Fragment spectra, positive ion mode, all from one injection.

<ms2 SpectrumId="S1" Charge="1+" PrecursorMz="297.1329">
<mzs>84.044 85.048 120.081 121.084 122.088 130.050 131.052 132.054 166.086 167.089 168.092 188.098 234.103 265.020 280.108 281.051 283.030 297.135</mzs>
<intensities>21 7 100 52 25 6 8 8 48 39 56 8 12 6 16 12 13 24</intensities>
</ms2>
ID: Fragments with one fitting formula: 130.050 C5H8NO3+, 120.081 C8H10N+, 84.044 C4H6NO+. No confident formula. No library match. The spectrum may be mixed. Elutes at 335 s. Energy setting: 32.

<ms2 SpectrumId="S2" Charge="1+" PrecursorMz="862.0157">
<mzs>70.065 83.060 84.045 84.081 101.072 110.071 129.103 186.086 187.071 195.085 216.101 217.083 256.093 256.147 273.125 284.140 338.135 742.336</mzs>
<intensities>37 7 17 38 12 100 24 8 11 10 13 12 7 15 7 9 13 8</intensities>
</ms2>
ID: Fragments with one fitting formula: 110.071 C5H8N3+, 84.081 C5H10N+, 84.045 C4H6NO+, 83.060 C4H7N2+, 70.065 C4H8N+. No confident formula. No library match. The spectrum may be mixed. Elutes at 336 s. Energy setting: 32.

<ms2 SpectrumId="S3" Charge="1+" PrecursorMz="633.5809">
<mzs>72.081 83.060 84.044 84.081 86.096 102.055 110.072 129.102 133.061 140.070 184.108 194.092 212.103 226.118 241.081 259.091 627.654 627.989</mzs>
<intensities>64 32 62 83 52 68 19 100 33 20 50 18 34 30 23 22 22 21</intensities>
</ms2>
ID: Fragments with one fitting formula: 129.102 C6H13N2O+, 102.055 C4H8NO2+, 84.081 C5H10N+, 84.044 C4H6NO+, 72.081 C4H10N+. No confident formula. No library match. The spectrum may be mixed. Elutes at 349 s. Energy setting: 32.

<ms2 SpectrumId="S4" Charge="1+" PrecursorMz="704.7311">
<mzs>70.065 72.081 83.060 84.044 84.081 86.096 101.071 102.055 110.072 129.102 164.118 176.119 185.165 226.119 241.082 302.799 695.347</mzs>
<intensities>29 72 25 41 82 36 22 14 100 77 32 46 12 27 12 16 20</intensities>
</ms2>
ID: Fragments with one fitting formula: 129.102 C6H13N2O+, 110.072 C5H8N3+, 84.081 C5H10N+, 84.044 C4H6NO+, 72.081 C4H10N+. No confident formula. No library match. Elutes at 346 s. Energy setting: 32.

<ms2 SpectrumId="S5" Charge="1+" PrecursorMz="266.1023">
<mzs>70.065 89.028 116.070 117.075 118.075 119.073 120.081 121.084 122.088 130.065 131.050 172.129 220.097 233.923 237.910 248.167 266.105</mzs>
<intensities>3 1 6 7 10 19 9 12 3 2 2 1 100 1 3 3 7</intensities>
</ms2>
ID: Neutral losses: CH2O2 to 220.097. Fragment formulas: 220.097 C12H14NO3+, 120.081 C8H10N+, 116.070 C5H10NO2+. Best ion formula, uncertain: C13H16NO5+. Elutes at 351 s. Energy setting: 32.
Structure candidates for C13H15NO5 [M+H]+, most likely first: COc1c2c(cc3c1C(C(=O)O)N(C)CC3)OCO2: 24%; none of these: 76%

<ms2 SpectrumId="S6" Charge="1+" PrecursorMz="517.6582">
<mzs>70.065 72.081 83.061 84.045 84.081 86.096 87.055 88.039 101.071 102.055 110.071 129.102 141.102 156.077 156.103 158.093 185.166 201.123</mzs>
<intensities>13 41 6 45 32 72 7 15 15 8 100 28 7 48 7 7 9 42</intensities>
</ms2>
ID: Fragments with one fitting formula: 156.077 C6H10N3O2+, 110.071 C5H8N3+, 86.096 C5H12N+, 84.045 C4H6NO+, 72.081 C4H10N+. No confident formula. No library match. The spectrum may be mixed. Elutes at 347 s. Energy setting: 32.

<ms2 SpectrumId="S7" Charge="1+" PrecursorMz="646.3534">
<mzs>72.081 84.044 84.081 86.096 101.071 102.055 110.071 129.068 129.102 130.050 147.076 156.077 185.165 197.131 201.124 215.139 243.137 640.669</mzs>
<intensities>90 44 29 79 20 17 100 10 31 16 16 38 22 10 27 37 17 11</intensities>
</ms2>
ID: Fragments with one fitting formula: 156.077 C6H10N3O2+, 110.071 C5H8N3+, 86.096 C5H12N+, 84.044 C4H6NO+, 72.081 C4H10N+. Candidate ion formulas, none certain: C30H52N3O12+ (91% of fragment height). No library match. The spectrum may be mixed. Elutes at 346 s. Energy setting: 32.

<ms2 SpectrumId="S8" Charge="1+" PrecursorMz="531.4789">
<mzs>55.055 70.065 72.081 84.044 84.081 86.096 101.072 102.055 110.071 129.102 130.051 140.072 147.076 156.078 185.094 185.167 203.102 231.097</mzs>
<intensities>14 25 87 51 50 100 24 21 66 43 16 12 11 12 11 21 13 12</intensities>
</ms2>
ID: Fragments with one fitting formula: 110.071 C5H8N3+, 86.096 C5H12N+, 84.081 C5H10N+, 84.044 C4H6NO+, 72.081 C4H10N+. No confident formula. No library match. Elutes at 347 s. Energy setting: 32.

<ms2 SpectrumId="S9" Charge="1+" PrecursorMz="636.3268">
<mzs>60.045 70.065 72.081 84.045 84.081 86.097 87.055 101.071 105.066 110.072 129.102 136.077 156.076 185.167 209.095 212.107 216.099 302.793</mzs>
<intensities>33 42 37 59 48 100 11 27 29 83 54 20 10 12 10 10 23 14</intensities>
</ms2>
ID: Fragments with one fitting formula: 129.102 C6H13N2O+, 110.072 C5H8N3+, 86.097 C5H12N+, 84.081 C5H10N+, 84.045 C4H6NO+. No confident formula. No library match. The spectrum may be mixed. Elutes at 349 s. Energy setting: 32.

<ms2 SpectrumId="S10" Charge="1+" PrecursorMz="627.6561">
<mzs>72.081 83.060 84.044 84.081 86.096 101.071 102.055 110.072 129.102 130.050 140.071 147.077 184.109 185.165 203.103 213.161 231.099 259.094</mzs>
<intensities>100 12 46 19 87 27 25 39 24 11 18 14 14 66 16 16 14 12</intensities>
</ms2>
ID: Fragments with one fitting formula: 110.072 C5H8N3+, 101.071 C4H9N2O+, 86.096 C5H12N+, 84.044 C4H6NO+, 72.081 C4H10N+. No confident formula. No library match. The spectrum may be mixed. Elutes at 349 s. Energy setting: 32.

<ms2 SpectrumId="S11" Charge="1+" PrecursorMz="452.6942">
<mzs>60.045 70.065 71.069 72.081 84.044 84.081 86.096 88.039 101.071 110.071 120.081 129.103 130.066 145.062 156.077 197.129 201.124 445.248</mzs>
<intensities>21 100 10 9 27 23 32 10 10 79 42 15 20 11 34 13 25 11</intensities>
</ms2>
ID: Fragments with one fitting formula: 156.077 C6H10N3O2+, 120.081 C8H10N+, 110.071 C5H8N3+, 86.096 C5H12N+, 70.065 C4H8N+. No confident formula. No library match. The spectrum may be mixed. Elutes at 340 s. Energy setting: 32.

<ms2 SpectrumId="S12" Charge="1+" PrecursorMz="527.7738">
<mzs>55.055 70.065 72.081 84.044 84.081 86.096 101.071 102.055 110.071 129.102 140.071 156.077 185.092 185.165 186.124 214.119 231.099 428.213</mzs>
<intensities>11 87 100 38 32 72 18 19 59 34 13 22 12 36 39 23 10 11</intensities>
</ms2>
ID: Fragments with one fitting formula: 110.071 C5H8N3+, 86.096 C5H12N+, 84.044 C4H6NO+, 72.081 C4H10N+, 70.065 C4H8N+. No confident formula. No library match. The spectrum may be mixed. Elutes at 342 s. Energy setting: 32.

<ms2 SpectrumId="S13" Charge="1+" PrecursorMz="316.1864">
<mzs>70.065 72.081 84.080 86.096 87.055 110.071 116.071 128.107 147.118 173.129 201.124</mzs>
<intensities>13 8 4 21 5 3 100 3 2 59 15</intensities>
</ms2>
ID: Ion C14H26N3O5+, likely [M+H]+ of C14H25N3O5; structure open. Elutes at 340 s. Energy setting: 32.
Structure candidates for C14H25N3O5 [M+H]+, most likely first: Ser-Ile-Pro, CCC(C)C(NC(=O)C(N)CO)C(=O)N1CCCC1C(=O)O: 22%; Ser-Leu-Pro, CC(C)CC(NC(=O)C(N)CO)C(=O)N1CCCC1C(=O)O: 17%; none of these: 61%

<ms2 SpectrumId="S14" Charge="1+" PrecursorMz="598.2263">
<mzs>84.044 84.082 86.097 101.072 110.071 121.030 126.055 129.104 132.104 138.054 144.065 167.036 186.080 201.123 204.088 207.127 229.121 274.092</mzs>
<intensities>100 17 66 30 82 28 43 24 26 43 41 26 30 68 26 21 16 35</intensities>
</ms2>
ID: Fragments with one fitting formula: 144.065 C6H10NO3+, 126.055 C6H8NO2+, 110.071 C5H8N3+, 86.097 C5H12N+, 84.044 C4H6NO+. No confident formula. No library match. The spectrum may be mixed. Elutes at 337 s. Energy setting: 32.

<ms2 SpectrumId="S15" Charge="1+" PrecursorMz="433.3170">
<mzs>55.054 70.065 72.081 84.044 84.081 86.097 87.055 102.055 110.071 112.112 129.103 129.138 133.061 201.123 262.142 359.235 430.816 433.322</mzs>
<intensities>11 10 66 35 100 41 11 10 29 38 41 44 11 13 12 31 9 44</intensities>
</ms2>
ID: Fragments with one fitting formula: 129.103 C6H13N2O+, 112.112 C7H14N+, 86.097 C5H12N+, 84.081 C5H10N+, 72.081 C4H10N+. No confident formula. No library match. Elutes at 348 s. Energy setting: 32.

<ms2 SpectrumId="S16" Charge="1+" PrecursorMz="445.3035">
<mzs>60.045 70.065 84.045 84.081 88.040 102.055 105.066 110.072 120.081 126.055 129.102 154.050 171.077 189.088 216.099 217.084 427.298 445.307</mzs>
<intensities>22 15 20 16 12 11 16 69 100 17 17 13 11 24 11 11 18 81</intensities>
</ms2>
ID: Fragments with one fitting formula: 126.055 C6H8NO2+, 120.081 C8H10N+, 110.072 C5H8N3+, 84.045 C4H6NO+, 60.045 C2H6NO+. No confident formula. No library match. The spectrum may be mixed. Elutes at 350 s. Energy setting: 32.

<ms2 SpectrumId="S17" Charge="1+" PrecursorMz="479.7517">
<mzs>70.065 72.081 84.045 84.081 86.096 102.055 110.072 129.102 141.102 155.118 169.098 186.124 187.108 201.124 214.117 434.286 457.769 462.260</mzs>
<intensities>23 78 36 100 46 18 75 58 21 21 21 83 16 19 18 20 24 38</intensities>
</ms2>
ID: Fragments with one fitting formula: 129.102 C6H13N2O+, 110.072 C5H8N3+, 86.096 C5H12N+, 84.081 C5H10N+, 72.081 C4H10N+. No confident formula. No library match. The spectrum may be mixed. Elutes at 351 s. Energy setting: 32.

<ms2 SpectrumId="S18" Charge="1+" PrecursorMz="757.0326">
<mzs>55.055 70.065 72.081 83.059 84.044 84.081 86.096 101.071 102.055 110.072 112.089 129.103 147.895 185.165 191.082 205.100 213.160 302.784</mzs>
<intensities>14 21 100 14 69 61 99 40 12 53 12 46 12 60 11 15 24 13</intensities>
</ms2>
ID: Fragments with one fitting formula: 129.103 C6H13N2O+, 86.096 C5H12N+, 84.081 C5H10N+, 84.044 C4H6NO+, 72.081 C4H10N+. No confident formula. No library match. Elutes at 349 s. Energy setting: 32.

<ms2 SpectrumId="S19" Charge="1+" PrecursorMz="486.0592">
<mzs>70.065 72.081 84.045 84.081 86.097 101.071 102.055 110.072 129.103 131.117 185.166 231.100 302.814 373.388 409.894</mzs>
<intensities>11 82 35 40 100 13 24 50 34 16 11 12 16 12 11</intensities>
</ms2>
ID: Fragments with one fitting formula: 129.103 C6H13N2O+, 86.097 C5H12N+, 84.081 C5H10N+, 84.045 C4H6NO+, 72.081 C4H10N+. Candidate ion formulas, none certain: C21H21BrN5O2S+ (86% of fragment height). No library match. The spectrum may be mixed. Elutes at 348 s. Energy setting: 32.

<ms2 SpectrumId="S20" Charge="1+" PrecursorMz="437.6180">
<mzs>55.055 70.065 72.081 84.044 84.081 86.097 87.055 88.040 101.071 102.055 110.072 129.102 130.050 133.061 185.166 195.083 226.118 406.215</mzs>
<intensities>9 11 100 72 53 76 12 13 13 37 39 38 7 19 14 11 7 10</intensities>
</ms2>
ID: Fragments with one fitting formula: 110.072 C5H8N3+, 86.097 C5H12N+, 84.081 C5H10N+, 84.044 C4H6NO+, 72.081 C4H10N+. No confident formula. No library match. The spectrum may be mixed. Elutes at 350 s. Energy setting: 32.

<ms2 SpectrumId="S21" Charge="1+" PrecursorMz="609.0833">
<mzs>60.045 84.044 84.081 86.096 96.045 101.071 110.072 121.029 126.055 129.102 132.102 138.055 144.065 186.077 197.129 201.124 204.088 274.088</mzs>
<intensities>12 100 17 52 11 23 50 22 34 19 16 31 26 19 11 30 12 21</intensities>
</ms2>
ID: Fragments with one fitting formula: 138.055 C7H8NO2+, 126.055 C6H8NO2+, 110.072 C5H8N3+, 86.096 C5H12N+, 84.044 C4H6NO+. No confident formula. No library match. The spectrum may be mixed. Elutes at 336 s. Energy setting: 32.

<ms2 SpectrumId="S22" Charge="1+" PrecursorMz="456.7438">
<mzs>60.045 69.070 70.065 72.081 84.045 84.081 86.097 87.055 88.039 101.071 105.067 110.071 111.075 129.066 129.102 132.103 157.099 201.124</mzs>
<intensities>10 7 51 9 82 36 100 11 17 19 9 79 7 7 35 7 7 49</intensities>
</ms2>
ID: Fragments with one fitting formula: 110.071 C5H8N3+, 86.097 C5H12N+, 84.081 C5H10N+, 84.045 C4H6NO+, 70.065 C4H8N+. No confident formula. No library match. The spectrum may be mixed. Elutes at 344 s. Energy setting: 32.

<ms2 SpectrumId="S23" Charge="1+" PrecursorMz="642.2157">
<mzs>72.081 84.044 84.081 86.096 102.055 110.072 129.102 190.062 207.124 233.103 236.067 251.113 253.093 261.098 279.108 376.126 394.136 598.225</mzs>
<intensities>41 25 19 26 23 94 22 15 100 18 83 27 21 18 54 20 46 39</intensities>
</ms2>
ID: Neutral losses: CO2 to 598.225. Fragments with one fitting formula: 110.072 C5H8N3+, 102.055 C4H8NO2+, 86.096 C5H12N+, 84.044 C4H6NO+, 72.081 C4H10N+. No confident formula. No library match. The spectrum may be mixed. Elutes at 348 s. Energy setting: 32.

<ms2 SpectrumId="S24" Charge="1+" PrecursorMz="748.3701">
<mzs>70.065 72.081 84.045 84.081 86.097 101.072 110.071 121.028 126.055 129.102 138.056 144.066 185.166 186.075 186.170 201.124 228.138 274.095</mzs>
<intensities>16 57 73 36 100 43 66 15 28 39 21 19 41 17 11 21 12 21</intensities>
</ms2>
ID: Fragments with one fitting formula: 129.102 C6H13N2O+, 110.071 C5H8N3+, 86.097 C5H12N+, 84.045 C4H6NO+, 72.081 C4H10N+. No confident formula. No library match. The spectrum may be mixed. Elutes at 347 s. Energy setting: 32.

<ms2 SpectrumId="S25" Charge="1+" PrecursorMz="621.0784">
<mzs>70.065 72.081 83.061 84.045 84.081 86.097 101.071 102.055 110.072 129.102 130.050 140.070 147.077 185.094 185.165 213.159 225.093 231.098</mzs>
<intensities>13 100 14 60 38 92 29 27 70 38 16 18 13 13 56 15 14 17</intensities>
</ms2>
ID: Fragments with one fitting formula: 129.102 C6H13N2O+, 110.072 C5H8N3+, 86.097 C5H12N+, 84.045 C4H6NO+, 72.081 C4H10N+. No confident formula. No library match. The spectrum may be mixed. Elutes at 348 s. Energy setting: 32.

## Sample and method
Organism: Homo sapiens
Acquired on: Thermo Q Exactive HF-X Orbitrap
This injection: birth outcome: Live birth; material: seminal plasma; clinical group: normal semen quality; chromatography: Reversed phase; Acquity UPLC HSS T3 C18 (100 x 2.1mm, 1.8um); seminal quality: NSQ
Dataset: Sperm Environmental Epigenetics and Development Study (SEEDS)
